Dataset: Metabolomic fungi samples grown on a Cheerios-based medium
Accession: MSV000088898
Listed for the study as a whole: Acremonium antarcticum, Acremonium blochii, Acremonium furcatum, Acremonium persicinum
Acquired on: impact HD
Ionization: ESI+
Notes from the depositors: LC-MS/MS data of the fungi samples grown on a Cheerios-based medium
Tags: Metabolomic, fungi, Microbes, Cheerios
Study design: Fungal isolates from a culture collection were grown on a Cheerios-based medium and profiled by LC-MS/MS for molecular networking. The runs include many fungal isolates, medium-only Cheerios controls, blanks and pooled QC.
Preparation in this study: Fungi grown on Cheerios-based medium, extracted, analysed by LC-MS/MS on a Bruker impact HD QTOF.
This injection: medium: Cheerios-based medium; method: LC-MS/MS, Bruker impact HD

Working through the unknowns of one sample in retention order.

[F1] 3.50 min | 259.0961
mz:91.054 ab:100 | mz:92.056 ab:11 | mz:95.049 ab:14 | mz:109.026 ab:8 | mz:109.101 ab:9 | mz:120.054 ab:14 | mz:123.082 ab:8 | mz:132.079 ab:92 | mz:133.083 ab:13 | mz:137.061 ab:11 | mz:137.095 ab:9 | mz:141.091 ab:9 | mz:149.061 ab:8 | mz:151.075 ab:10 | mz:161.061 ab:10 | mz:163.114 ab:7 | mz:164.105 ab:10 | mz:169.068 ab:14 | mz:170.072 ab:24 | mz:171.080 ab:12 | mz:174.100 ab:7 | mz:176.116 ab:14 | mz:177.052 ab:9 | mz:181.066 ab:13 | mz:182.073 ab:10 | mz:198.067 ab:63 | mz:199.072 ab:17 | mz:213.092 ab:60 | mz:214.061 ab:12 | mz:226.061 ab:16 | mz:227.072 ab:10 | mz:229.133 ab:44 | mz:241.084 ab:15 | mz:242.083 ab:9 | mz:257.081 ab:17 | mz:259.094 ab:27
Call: Ion formula C15H15O4+; adduct and structure open.

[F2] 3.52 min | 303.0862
mz:97.065 ab:11 (C6H9O+) | mz:99.041 ab:8 | mz:111.078 ab:9 | mz:123.080 ab:16 | mz:137.094 ab:9 | mz:149.060 ab:9 | mz:169.065 ab:14 (C12H9O+ loss of C4H6O5) | mz:170.069 ab:10 | mz:184.049 ab:8 | mz:186.066 ab:23 (C12H10O2+•) | mz:197.059 ab:14 (C13H9O2+ loss of C3H6O4) | mz:198.065 ab:24 | mz:201.089 ab:9 | mz:209.113 ab:8 | mz:211.073 ab:17 | mz:213.089 ab:16 | mz:214.063 ab:11 | mz:217.050 ab:8 | mz:217.085 ab:12 (C13H13O3+ loss of C3H2O3) | mz:224.044 ab:11 | mz:225.059 ab:13 | mz:226.064 ab:12 | mz:227.067 ab:8 | mz:229.085 ab:100 (C14H13O3+ loss of C2H2O3) | mz:230.089 ab:8 | mz:239.069 ab:27 (C15H11O3+ loss of CH2O2 + H2O) | mz:241.087 ab:18 | mz:257.080 ab:63 (C15H13O4+ loss of CH2O2) | mz:267.062 ab:8 | mz:268.035 ab:8 | mz:283.057 ab:49 | mz:284.068 ab:16 (C16H12O5+•) | mz:285.075 ab:73 (C16H13O5+ loss of H2O) | mz:286.078 ab:13 | mz:301.071 ab:20 | mz:303.085 ab:28 (precursor)
Call: Ion C16H15O6+, likely [M+H]+ of C16H14O6; structure open. A better scan would help confirm this.
Candidates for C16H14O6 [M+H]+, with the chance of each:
  0.19 Botryorhodine D, Cc1cc(O)cc2c1Oc1c(CO)c(O)cc(C)c1C(=O)O2
  0.81 not listed

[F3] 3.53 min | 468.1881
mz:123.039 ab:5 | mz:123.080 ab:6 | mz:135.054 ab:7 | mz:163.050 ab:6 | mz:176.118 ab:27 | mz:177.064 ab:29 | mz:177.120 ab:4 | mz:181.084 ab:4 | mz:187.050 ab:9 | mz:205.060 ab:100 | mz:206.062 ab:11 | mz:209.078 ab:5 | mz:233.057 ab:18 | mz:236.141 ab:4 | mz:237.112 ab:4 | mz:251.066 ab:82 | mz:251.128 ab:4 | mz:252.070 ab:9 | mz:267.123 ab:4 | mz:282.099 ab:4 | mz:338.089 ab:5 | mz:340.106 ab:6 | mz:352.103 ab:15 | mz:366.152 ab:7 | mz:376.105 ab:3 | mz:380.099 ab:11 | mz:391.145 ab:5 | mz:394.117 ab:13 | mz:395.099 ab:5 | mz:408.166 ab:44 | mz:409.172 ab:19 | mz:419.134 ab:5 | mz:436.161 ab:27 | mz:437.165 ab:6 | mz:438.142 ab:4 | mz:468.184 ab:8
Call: Neutral losses: CH4O to 436.161, C2H4O2 to 408.166.

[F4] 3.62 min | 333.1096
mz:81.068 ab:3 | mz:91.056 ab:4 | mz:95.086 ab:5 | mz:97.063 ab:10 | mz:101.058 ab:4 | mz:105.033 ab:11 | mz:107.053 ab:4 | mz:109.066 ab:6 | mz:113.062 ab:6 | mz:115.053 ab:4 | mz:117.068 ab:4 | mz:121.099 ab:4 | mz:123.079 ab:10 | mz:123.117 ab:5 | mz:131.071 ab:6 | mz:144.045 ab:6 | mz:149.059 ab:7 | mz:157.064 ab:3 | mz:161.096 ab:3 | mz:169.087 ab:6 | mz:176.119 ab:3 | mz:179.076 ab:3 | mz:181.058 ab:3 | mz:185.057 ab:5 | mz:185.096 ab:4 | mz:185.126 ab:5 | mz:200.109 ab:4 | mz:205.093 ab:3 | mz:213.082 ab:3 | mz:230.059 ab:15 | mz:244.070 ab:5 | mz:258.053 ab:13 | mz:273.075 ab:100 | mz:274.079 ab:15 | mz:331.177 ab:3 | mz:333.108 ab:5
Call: Tentative composition C19H18NaO4+. This ion alone may not settle the call. Some main peaks are unassigned, so the spectrum may be mixed.

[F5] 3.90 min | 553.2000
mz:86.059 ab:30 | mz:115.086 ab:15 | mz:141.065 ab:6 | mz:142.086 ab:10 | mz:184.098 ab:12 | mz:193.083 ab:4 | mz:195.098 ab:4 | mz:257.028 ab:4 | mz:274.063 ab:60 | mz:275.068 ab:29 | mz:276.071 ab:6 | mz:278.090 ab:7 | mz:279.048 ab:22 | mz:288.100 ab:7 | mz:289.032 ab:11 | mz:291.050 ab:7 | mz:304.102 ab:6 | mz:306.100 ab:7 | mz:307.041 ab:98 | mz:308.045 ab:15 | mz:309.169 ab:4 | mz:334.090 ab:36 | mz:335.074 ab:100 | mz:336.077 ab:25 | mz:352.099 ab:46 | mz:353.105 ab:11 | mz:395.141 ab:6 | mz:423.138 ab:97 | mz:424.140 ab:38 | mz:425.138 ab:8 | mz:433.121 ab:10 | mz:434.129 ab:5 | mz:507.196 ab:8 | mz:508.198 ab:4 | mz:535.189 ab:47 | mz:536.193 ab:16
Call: Formula candidates: C29H33N2O7S+ 0.63. If right, neutral C29H32N2O7S, [M+H]+. If C29H33N2O7S+: peaks explained: 535.189 C29H31N2O6S+, 433.121 C24H21N2O4S+, 423.138 C23H23N2O4S+, 395.141 C22H23N2O3S+, 352.099 C20H18NO3S+, 335.074 C20H15O3S+, 334.090 C16H16NO7+, 309.169 C17H25O5+, 307.041 C18H11O3S+, 306.100 C12H20NO6S+, 289.032 C14H9O7+, 288.100 C19H14NO2+, 279.048 C13H11O7+, 142.086 C7H12NO2+, 141.065 C6H9N2O2+, 115.086 C5H11N2O+, 86.059 C4H8NO+. Neutral losses: H2O to 535.189.

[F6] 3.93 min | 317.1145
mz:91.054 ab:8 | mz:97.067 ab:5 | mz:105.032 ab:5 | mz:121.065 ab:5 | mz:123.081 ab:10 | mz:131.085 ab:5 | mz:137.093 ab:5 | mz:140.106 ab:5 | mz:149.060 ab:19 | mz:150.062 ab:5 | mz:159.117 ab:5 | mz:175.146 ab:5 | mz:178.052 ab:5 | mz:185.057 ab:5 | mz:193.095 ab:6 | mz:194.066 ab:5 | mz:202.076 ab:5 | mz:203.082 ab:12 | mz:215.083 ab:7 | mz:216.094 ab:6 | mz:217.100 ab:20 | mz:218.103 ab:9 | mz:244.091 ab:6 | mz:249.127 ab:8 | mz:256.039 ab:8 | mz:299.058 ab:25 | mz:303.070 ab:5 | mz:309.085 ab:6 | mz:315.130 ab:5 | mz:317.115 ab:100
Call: Ion formula C19H18NaO3+; adduct and structure open. This ion alone may not settle the call.

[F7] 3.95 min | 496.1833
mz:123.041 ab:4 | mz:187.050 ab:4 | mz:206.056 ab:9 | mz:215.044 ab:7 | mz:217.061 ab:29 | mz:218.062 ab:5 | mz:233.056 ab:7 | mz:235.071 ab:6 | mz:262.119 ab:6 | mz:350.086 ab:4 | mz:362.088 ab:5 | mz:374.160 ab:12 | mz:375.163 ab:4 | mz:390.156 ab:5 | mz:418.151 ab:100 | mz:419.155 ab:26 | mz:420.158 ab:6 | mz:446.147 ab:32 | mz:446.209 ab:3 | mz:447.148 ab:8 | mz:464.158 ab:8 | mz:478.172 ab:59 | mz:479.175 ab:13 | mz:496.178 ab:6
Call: Formula candidates: C22H31N3O8P+ 0.65. If right, neutral C22H30N3O8P, [M+H]+. If C22H31N3O8P+: peaks explained: 478.172 C22H29N3O7P+, 464.158 C21H27N3O7P+, 446.147 C21H25N3O6P+, 418.151 C20H25N3O5P+, 390.156 C19H25N3O4P+, 362.088 C16H17N3O5P+, 262.119 C11H21NO4P+, 235.071 C11H11N2O4+, 233.056 C9H14O5P+, 215.044 C11H7N2O3+. Neutral losses: H2O to 478.172.

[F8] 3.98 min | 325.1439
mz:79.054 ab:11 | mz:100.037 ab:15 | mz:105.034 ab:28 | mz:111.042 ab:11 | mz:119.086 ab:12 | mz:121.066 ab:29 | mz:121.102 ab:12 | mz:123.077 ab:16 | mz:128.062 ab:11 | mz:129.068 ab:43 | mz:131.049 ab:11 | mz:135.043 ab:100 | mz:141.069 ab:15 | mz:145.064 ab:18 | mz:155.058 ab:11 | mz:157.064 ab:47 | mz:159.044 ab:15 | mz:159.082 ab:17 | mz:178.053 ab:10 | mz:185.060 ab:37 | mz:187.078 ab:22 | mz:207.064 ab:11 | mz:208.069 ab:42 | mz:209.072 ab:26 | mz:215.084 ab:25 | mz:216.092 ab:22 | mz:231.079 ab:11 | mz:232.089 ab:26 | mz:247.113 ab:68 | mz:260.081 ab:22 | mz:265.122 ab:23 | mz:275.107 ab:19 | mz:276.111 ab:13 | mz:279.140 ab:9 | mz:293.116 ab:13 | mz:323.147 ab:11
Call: Tentative composition C20H21O4+.

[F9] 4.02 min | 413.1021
mz:69.033 ab:29 (C4H5O+) | mz:105.033 ab:13 (C7H5O+) | mz:233.059 ab:12 (C16H9O2+ loss of C9H8O4) | mz:243.081 ab:16 (C18H11O+ loss of C7H6O5) | mz:255.080 ab:29 (C19H11O+ loss of C6H6O5) | mz:265.099 ab:16 (C21H13+ loss of C4H4O6) | mz:271.076 ab:40 (C19H11O2+ loss of C6H6O4) | mz:283.078 ab:13 | mz:293.096 ab:43 (C22H13O+ loss of C3H4O5) | mz:295.110 ab:12 (C22H15O+ loss of C3H2O5) | mz:297.091 ab:41 (C21H13O2+ loss of C4H4O4) | mz:299.070 ab:34 (C20H11O3+ loss of C5H6O3) | mz:305.095 ab:13 (C23H13O+ loss of C2H4O5) | mz:307.075 ab:15 | mz:309.089 ab:12 (C22H13O2+ loss of C3H4O4) | mz:311.106 ab:36 (C22H15O2+ loss of C3H2O4) | mz:321.091 ab:81 (C23H13O2+ loss of C2H4O4) | mz:322.094 ab:23 | mz:325.086 ab:36 | mz:327.066 ab:68 | mz:328.069 ab:15 | mz:329.081 ab:16 (C21H13O4+ loss of C4H4O2) | mz:335.071 ab:20 | mz:339.103 ab:83 | mz:340.104 ab:19 | mz:349.086 ab:100 (C24H13O3+ loss of CH2O2 + H2O) | mz:350.088 ab:30 | mz:353.079 ab:24 (C23H13O4+ loss of C2H4O2) | mz:355.059 ab:25 | mz:367.097 ab:94 (C24H15O4+ loss of CH2O2) | mz:368.101 ab:25 | mz:371.092 ab:14 | mz:377.081 ab:31 | mz:395.091 ab:54 (C25H15O5+ loss of H2O) | mz:396.096 ab:17 | mz:413.102 ab:20 (precursor)
Call: Tentative composition C25H17O6+.

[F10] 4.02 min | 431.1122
mz:69.033 ab:25 (C4H5O+) | mz:221.060 ab:9 | mz:255.081 ab:17 | mz:265.101 ab:15 (C21H13+ loss of C4H6O7) | mz:271.075 ab:23 (C19H11O2+ loss of C6H8O5) | mz:283.075 ab:11 (C20H11O2+ loss of C5H8O5) | mz:293.096 ab:35 (C22H13O+ loss of C3H6O6) | mz:294.100 ab:11 | mz:297.090 ab:34 (C21H13O2+ loss of C4H6O5) | mz:299.071 ab:27 | mz:305.096 ab:10 (C23H13O+ loss of C2H6O6) | mz:307.076 ab:9 | mz:311.106 ab:29 (C22H15O2+ loss of C3H4O5) | mz:321.091 ab:66 (C23H13O2+ loss of C2H6O5) | mz:322.095 ab:18 | mz:323.106 ab:11 (C23H15O2+ loss of C2H4O5) | mz:325.085 ab:26 (C22H13O3+ loss of C3H6O4) | mz:327.065 ab:61 (C21H11O4+ loss of C4H8O3) | mz:328.069 ab:12 | mz:329.080 ab:11 (C21H13O4+ loss of C4H6O3) | mz:335.071 ab:18 | mz:339.102 ab:75 (C23H15O3+ loss of C2H4O4) | mz:340.105 ab:17 | mz:349.086 ab:94 (C24H13O3+ loss of CH6O4) | mz:350.089 ab:28 | mz:352.072 ab:11 (C23H12O4+•) | mz:353.080 ab:23 (C23H13O4+ loss of C2H6O3) | mz:355.061 ab:21 | mz:367.097 ab:100 | mz:368.101 ab:28 | mz:371.091 ab:14 (C23H15O5+ loss of C2H4O2) | mz:377.081 ab:40 | mz:378.086 ab:11 | mz:395.092 ab:66 (C25H15O5+ loss of 2 H2O) | mz:396.095 ab:18 | mz:413.103 ab:29
Call: Tentative composition C25H19O7+.

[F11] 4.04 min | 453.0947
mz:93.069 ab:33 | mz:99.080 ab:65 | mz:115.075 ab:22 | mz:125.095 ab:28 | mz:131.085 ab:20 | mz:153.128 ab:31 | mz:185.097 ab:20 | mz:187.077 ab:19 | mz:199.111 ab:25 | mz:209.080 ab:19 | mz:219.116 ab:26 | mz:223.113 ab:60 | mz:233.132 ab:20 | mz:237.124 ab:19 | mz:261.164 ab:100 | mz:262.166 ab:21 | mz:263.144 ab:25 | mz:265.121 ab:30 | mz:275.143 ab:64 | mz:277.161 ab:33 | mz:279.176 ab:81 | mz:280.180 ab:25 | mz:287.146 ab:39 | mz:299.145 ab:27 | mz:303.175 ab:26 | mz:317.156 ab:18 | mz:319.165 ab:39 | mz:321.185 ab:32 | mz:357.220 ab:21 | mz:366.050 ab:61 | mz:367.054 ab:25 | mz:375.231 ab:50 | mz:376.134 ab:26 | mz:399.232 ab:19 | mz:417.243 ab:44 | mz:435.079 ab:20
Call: Tentative composition C25H18NaO7+. This ion alone may not settle the call. Some main peaks are unassigned, so the spectrum may be mixed.

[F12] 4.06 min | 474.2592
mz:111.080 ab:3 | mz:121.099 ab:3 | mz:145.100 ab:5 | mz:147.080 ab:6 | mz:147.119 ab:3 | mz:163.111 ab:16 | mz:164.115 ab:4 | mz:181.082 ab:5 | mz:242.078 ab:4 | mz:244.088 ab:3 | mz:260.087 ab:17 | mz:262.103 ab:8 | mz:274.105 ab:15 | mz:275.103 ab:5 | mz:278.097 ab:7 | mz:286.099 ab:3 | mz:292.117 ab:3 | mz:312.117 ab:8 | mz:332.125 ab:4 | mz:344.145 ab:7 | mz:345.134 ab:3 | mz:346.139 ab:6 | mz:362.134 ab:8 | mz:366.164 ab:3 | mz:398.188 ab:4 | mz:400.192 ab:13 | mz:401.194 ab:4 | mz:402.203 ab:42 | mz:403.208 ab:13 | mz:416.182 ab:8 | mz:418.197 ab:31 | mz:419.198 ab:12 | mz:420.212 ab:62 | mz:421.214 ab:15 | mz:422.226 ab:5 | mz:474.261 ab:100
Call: Fragments with one fitting formula: 163.111 C11H15O+, 145.100 C11H13+.

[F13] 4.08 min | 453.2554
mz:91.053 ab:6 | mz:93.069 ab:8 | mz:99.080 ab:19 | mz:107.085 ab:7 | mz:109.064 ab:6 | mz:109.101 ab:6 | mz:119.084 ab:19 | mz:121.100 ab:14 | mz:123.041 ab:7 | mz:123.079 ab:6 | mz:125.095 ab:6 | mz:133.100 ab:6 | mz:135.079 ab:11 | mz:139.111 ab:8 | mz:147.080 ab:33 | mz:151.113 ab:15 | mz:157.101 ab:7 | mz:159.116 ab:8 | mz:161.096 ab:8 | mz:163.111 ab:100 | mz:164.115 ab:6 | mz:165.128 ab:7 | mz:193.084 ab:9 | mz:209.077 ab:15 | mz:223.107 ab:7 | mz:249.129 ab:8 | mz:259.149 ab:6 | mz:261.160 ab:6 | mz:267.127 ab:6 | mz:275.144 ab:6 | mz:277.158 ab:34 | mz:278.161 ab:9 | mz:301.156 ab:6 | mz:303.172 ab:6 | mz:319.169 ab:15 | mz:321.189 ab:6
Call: Fragments with one fitting formula: 163.111 C11H15O+, 159.116 C12H15+, 157.101 C12H13+, 133.100 C10H13+, 125.095 C8H13O+, 121.100 C9H13+, 109.101 C8H13+, 107.085 C8H11+, 93.069 C7H9+, 91.053 C7H7+.

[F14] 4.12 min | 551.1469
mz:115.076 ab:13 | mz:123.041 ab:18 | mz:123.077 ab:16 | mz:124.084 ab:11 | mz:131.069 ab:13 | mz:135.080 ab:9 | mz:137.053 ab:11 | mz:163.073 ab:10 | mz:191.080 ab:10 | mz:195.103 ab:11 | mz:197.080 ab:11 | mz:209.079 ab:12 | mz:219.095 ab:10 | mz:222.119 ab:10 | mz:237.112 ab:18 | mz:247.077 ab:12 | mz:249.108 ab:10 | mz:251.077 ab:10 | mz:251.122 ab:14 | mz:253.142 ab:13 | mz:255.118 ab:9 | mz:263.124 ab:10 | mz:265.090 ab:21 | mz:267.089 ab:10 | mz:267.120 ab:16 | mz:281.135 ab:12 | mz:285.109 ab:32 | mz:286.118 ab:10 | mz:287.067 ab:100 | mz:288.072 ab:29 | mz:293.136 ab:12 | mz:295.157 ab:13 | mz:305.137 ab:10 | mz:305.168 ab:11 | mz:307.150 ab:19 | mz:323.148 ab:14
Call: Fragments with one fitting formula: 135.080 C9H11O+.

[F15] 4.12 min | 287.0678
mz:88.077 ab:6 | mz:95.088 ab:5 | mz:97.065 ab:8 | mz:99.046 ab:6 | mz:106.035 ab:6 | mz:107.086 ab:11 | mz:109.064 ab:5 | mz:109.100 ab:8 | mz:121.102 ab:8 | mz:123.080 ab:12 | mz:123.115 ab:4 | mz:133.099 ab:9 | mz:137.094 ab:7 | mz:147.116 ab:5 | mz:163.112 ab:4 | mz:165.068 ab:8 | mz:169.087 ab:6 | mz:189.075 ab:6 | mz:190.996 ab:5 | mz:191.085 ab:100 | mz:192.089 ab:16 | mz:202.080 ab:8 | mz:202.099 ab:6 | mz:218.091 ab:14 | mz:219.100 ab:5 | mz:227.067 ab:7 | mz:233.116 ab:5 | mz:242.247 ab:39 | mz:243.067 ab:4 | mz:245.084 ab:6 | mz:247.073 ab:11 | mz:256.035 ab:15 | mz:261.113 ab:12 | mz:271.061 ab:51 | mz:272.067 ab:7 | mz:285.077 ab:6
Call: Ion formula C17H12NaO3+; adduct and structure open. This ion alone may not settle the call. Some main peaks are unassigned, so the spectrum may be mixed.

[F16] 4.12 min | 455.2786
mz:71.085 ab:20 (C5H11+) | mz:93.069 ab:24 (C7H9+) | mz:97.064 ab:17 (C6H9O+) | mz:99.080 ab:40 (C6H11O+) | mz:115.075 ab:26 (C6H11O2+) | mz:121.100 ab:17 (C9H13+) | mz:123.081 ab:19 | mz:125.096 ab:100 (C8H13O+) | mz:133.099 ab:26 | mz:153.124 ab:20 | mz:163.112 ab:54 (C11H15O+) | mz:211.113 ab:20 | mz:223.111 ab:61 (C16H15O+) | mz:224.115 ab:17 | mz:249.124 ab:17 | mz:261.163 ab:61 (C20H21+ loss of C8H18O5) | mz:263.143 ab:28 (C19H19O+ loss of C9H20O4) | mz:265.121 ab:23 (C18H17O2+ loss of C10H22O3) | mz:273.164 ab:23 | mz:275.143 ab:46 | mz:277.158 ab:46 (C20H21O+ loss of C8H18O4) | mz:279.175 ab:47 | mz:285.161 ab:17 | mz:287.144 ab:44 | mz:291.175 ab:17 | mz:301.157 ab:23 | mz:302.164 ab:21 | mz:303.174 ab:34 | mz:319.167 ab:27 | mz:321.185 ab:34 (C22H25O2+ loss of C6H14O3) | mz:375.231 ab:62 (C26H31O2+ loss of C2H8O3) | mz:376.235 ab:21 | mz:391.264 ab:19 | mz:417.243 ab:71 | mz:418.243 ab:27 | mz:435.254 ab:20
Call: Tentative composition C28H39O5+.
